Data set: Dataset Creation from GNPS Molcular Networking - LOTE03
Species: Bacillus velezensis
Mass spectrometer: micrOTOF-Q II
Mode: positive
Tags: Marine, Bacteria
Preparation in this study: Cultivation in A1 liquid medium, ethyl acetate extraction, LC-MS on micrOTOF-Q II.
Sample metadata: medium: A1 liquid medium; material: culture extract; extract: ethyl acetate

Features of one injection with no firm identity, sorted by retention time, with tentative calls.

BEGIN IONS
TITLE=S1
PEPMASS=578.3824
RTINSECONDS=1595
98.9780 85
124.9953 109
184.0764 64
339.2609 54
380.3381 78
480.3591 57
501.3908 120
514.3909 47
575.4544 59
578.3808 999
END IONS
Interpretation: Fragment formulas: 480.3591 C28H51NO3P+, 184.0764 C12H10NO+. Ion formula probably C29H57NO8P+.

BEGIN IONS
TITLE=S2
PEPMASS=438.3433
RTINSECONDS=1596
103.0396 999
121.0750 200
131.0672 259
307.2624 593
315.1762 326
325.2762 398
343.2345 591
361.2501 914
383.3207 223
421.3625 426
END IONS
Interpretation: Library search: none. No confident formula. Small ions: 103.0396 C4H7O3+.

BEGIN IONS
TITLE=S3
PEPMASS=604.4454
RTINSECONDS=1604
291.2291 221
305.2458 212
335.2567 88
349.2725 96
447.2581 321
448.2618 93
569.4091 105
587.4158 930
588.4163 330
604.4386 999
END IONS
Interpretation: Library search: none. No confident formula. Mass differences fit NH3 to 587.4158, H2O + NH3 to 569.4091.

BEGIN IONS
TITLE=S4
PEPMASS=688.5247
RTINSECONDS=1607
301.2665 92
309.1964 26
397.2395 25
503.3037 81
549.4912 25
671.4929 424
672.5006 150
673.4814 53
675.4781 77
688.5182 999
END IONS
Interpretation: Ion C34H74NO12+, likely [M+NH4]+ of C34H70O12; structure open. This scan alone may not settle the call. Estimated probability 0.75.
Ranked candidates for C34H70O12 [M+NH4]+: CCCCCCCCCCCCOCCOCCOCCOCCOCCOCCOCCOCCOCCOCCOCCO: 0.35; none of these: 0.65

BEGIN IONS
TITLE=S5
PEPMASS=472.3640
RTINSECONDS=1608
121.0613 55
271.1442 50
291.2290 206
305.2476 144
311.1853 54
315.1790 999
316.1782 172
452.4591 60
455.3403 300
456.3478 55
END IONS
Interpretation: Peaks explained: 455.3403 C26H47O6+, 316.1782 C15H26NO6+, 315.1790 C16H27O6+. Ion C26H50NO6+, likely [M+NH4]+ of C26H46O6; structure open. Estimated probability 0.73.

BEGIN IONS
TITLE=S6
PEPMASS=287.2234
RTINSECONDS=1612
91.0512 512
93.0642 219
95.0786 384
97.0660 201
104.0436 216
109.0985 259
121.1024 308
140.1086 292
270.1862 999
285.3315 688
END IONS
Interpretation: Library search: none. No confident formula. Small ions: 97.0660 C6H9O+.

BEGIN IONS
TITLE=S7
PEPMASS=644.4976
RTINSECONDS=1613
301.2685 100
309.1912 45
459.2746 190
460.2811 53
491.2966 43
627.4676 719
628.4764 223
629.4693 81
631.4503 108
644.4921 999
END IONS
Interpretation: Ion C32H70NO11+, likely [M+NH4]+ of C32H66O11; structure open. Estimated probability 0.76.
Ranked candidates for C32H66O11 [M+NH4]+: CCCCCCCCCCCCOCCOCCOCCOCCOCCOCCOCCOCCOCCOCCO: 0.49; none of these: 0.51

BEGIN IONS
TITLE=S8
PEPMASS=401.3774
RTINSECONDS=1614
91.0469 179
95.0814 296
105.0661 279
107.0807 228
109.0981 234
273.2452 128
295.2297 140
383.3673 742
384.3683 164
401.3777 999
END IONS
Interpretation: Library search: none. No confident formula. Mass differences fit H2O to 383.3673. Small ions: 107.0807 C3H11N2O2+.

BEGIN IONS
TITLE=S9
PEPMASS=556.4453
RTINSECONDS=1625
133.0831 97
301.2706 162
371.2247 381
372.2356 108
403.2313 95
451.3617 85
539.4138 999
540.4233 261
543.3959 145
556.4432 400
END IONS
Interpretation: Ion formula probably C28H62NO9+. This spectrum alone may not be enough to confirm it.

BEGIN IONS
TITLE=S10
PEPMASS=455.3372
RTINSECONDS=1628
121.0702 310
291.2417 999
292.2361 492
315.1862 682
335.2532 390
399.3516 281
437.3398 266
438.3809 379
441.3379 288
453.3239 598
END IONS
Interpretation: Ion formula probably C26H47O6+. Another ion of the same compound would help confirm this. Some main peaks are unassigned, so the spectrum may be mixed.

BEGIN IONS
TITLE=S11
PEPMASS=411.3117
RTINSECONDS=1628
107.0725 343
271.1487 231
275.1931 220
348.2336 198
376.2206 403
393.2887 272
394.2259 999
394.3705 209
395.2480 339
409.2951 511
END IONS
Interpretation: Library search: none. No confident formula.

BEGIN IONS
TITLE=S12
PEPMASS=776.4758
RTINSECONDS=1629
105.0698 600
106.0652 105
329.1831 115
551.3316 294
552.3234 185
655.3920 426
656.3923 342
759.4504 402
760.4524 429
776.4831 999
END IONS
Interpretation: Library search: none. No confident formula. Mass differences fit NH3 to 759.4504. Small ions: 106.0652 C7H8N+, 105.0698 C8H9+.

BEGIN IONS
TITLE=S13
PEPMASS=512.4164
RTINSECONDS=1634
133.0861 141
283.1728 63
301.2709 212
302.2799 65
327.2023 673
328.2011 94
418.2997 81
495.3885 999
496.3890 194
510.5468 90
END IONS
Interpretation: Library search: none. No confident formula. Mass differences fit NH3 to 495.3885.

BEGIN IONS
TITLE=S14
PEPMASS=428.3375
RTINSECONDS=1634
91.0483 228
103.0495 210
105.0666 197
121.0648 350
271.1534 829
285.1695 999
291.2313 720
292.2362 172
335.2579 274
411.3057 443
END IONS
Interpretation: Fragment formulas: 335.2579 C21H35O3+, 285.1695 C15H25O5+, 271.1534 C14H23O5+, 121.0648 C8H9O+. Ion C24H46NO5+, likely [M+NH4]+ of C24H42O5; structure open.

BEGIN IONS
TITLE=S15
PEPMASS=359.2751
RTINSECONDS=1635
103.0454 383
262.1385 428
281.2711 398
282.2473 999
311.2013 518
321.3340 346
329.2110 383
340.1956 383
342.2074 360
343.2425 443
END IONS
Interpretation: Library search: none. No confident formula.
